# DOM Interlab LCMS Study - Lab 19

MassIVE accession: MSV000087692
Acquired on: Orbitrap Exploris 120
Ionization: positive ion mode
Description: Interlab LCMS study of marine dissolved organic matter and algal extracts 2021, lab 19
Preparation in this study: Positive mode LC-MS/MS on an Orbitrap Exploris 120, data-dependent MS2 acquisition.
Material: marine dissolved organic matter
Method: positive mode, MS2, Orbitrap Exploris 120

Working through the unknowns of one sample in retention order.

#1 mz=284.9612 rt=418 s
strong (>30%): 62.9996 98.9841 124.9998 160.9765 222.9688 284.9612 [C6H13Cl3O4P+ precursor]
medium (5-30%): 67.0542 [C5H7+] 95.0855 107.0854 109.1011 123.0804 147.0805 151.0754 171.1169 175.0753 186.9921 189.1274 193.0859 202.0777 203.0703 207.1016 207.1379 217.1223 225.1274 235.0965 235.1329 253.1071 253.1434
-> [M+H]+ of C6H12Cl3O4P, probably Tris(2-chloroethyl) phosphate, O=P(OCCCl)(OCCCl)OCCCl. Estimated probability 0.71.
Candidates for C6H12Cl3O4P [M+H]+, with the chance of each: Tris(2-chloroethyl) phosphate, O=P(OCCCl)(OCCCl)OCCCl, p=0.71; none of these, p=0.29

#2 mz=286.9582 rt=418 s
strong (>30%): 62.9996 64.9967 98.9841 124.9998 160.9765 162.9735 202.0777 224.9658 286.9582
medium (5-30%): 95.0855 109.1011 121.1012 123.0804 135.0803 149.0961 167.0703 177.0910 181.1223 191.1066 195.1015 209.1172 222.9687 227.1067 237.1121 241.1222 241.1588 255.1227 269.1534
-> Best ion formula, uncertain: C6H13Cl3O4P+. What was isolated is the M+2 isotope of that ion.

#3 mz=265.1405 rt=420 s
strong (>30%): 265.1413 [C13H22NaO4+ precursor]
medium (5-30%): 107.0855 [C8H11+] 111.0440 [C6H7O2+] 119.0855 [C9H11+] 123.0804 137.0961 145.1011 [C11H13+] 149.0960 [C10H13O+] 159.0804 [C11H11O+] 159.1168 [C12H15+] 163.0754 [C10H11O2+] 177.0910 [C11H13O2+] 187.1118 [C13H15O+] 191.0339 191.1067 [C12H15O2+] 201.1273 202.0777 205.0495 205.0860 205.1223 [C13H17O2+] 219.1380 229.1222 233.1172 237.1485 247.0964 247.1329
weak (<5%): 121.1011 131.0854 [C10H11+]
-> Likely formula C13H22O4 ([M+Na]+, ion C13H22NaO4+). Another ion of the same compound would help confirm this. Estimated probability 0.77.

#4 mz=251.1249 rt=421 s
strong (>30%): 191.1067 [C12H15O2+] 251.1255 [C12H20NaO4+ precursor]
medium (5-30%): 59.0492 [C3H7O+] 121.0648 [C8H9O+] 123.0804 131.0855 [C10H11+] 145.1012 [C11H13+] 147.0805 [C10H11O+] 163.1118 [C11H15O+] 173.0961 [C12H13O+] 202.0777 219.1015
weak (<5%): 93.0698 [C7H9+] 95.0855 [C7H11+] 107.0855 [C8H11+] 109.0648 [C7H9O+] 119.0855 [C9H11+] 121.1012 135.0804 [C9H11O+] 135.1168 [C10H15+] 149.0961 [C10H13O+] 163.0753 [C10H11O2+] 177.0910 [C11H13O2+] 191.0702 205.1223 223.1330 233.1172 233.1534
-> Likely formula C12H20O4 ([M+Na]+, ion C12H20NaO4+). A better scan would help confirm this. Estimated probability 0.80.

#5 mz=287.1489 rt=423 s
strong (>30%): 103.0389 [C4H7O3+] 107.0855 [C8H11+] 125.0960 [C8H13O+] 139.0753 [C8H11O2+] 153.0910 [C9H13O2+] 185.1172 [C10H17O3+]
medium (5-30%): 57.0335 [C3H5O+] 62.9996 81.0699 [C6H9+] 95.0855 [C7H11+] 98.9841 109.1011 [C8H13+] 111.0804 [C7H11O+] 115.0753 [C6H11O2+] 117.0546 [C5H9O3+] 124.9998 131.0855 [C10H11+] 135.0804 [C9H11O+] 149.0961 [C10H13O+] 160.9765 177.0909 [C11H13O2+] 181.0859 [C10H13O3+] 195.1016 [C11H15O3+] 199.1117 202.0777 213.1121 [C11H17O4+] 227.1066 237.1121 [C13H17O4+]
-> Likely formula C14H22O6 ([M+H]+, ion C14H23O6+). Estimated probability 0.84.

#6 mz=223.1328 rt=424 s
strong (>30%): 111.0440 [C6H7O2+] 145.1012 [C11H13+] 149.0961 [C10H13O+] 163.0754 [C10H11O2+] 163.1117 [C11H15O+] 177.1274 [C12H17O+] 191.1066 [C12H15O2+] 205.1223 [C13H17O2+] 223.1328 [C13H19O3+ precursor]
medium (5-30%): 93.0699 [C7H9+] 95.0855 [C7H11+] 107.0855 [C8H11+] 109.0648 [C7H9O+] 113.0596 [C6H9O2+] 119.0855 [C9H11+] 121.0647 [C8H9O+] 121.1011 123.0804 131.0855 [C10H11+] 135.0804 [C9H11O+] 135.1168 [C10H15+] 139.0753 [C8H11O2+] 149.0597 [C9H9O2+] 149.1325 [C11H17+] 159.1168 [C12H15+] 173.0961 [C12H13O+] 177.0910 [C11H13O2+] 202.0777
-> Composition C13H19O3+; not identified further. A better scan would help confirm this. Estimated probability 0.98.

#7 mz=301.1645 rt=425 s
strong (>30%): 177.0910 191.1067 [C12H15O2+] 202.0777 209.1172 [C12H17O3+] 219.1015 [C13H15O3+] 241.0974 251.1278 [C14H19O4+]
medium (5-30%): 81.0699 [C6H9+] 95.0491 [C6H7O+] 95.0855 [C7H11+] 97.0648 [C6H9O+] 111.0440 [C6H7O2+] 135.0804 [C9H11O+] 145.1012 [C11H13+] 149.0961 [C10H13O+] 163.1118 [C11H15O+] 173.0962 [C12H13O+] 195.1016 [C11H15O3+] 205.1222 [C13H17O2+] 217.1223 [C14H17O2+] 223.1329 [C13H19O3+] 227.1065 235.1328 [C14H19O3+] 237.1122 [C13H17O4+] 241.1224 255.1379 283.1079 283.1330
-> Best ion formula, uncertain: C15H25O6+. Estimated probability 0.82.

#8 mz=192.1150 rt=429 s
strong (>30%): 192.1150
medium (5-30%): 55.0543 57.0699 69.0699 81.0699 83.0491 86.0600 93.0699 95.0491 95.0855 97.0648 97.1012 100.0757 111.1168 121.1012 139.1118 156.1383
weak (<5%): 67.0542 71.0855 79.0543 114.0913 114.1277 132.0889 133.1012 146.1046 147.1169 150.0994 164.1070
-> Losses from the precursor: HCl to 156.1383. By mass alone: 164.1070 C10H14NO+, 156.1383 C9H18NO+, 147.1169 C11H15+, 139.1118 C9H15O+, 133.1012 C10H13+, 114.1277 C7H16N+, 114.0913 C6H12NO+, 111.1168 C8H15+, 100.0757 C5H10NO+, 97.1012 C7H13+, 97.0648 C6H9O+, 95.0855 C7H11+, 95.0491 C6H7O+, 93.0699 C7H9+, 86.0600 C4H8NO+, 83.0491 C5H7O+, 81.0699 C6H9+, 79.0543 C6H7+, 71.0855 C5H11+, 69.0699 C5H9+, 67.0542 C5H7+, 57.0699 C4H9+, 55.0543 C4H7+.
